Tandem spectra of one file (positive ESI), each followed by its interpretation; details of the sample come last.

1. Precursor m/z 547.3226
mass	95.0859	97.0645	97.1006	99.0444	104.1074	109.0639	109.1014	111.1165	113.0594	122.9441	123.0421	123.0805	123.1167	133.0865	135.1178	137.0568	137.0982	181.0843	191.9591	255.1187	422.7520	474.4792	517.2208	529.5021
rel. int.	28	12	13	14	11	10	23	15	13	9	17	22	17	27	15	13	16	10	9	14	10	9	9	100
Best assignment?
Low-mass fragments fit 133.0865 C6H13O3+, 123.1167 C9H15+, 123.0805 C8H11O+, 111.1165 C8H15+, 109.1014 C8H13+, 104.1074 C5H14NO+, 99.0444 C5H7O2+, 97.1006 C7H13+, 97.0645 C6H9O+, 95.0859 C7H11+. Elutes at 716 s.

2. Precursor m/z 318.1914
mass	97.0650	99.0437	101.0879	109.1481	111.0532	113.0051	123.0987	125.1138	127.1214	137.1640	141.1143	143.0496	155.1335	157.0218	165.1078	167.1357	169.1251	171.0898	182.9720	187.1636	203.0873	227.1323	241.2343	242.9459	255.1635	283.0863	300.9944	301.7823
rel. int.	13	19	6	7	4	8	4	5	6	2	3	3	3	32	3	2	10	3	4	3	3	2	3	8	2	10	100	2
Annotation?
Composition C15H28NO6+; not identified further. A better scan would help confirm this. Much of the strong signal is not assigned to this ion. Elutes at 719 s.

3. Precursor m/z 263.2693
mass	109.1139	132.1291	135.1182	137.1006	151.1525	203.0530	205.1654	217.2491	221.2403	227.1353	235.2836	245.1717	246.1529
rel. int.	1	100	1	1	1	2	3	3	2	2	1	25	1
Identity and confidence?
Ion formula probably C14H35N2O2+. A better scan would help confirm this. Much of the strong signal is not assigned to this ion. Elutes at 716 s.

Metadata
Instrument: LTQ Velos ETD
This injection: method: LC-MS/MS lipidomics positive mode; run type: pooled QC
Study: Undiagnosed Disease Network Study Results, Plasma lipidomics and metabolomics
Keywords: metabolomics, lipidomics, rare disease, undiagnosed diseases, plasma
